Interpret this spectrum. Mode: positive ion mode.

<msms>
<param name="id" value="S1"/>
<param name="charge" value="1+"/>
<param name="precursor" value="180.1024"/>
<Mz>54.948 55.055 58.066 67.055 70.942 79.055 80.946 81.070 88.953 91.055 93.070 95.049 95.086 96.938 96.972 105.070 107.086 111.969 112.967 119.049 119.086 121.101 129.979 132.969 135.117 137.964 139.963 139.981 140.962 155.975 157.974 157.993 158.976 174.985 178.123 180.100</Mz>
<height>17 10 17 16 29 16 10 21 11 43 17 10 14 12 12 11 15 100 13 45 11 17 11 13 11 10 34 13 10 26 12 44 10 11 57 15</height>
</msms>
Precursor loses C2H5NO2 to 105.070. Small ions: 121.101 C9H13+, 119.086 C9H11+, 107.086 C8H11+, 105.070 C8H9+, 95.086 C7H11+, 95.049 C6H7O+, 93.070 C7H9+, 91.055 C7H7+, 81.070 C6H9+, 79.055 C6H7+. Commonly read as 91.055 (benzyl or tropylium), though other structures fit. Formula: undetermined. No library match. Elutes at 0.8 min.

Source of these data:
Source: Mus musculus
Acquired on: Q Exactive
This injection: run type: standard; method: C8 column, positive mode, Q Exactive
Study: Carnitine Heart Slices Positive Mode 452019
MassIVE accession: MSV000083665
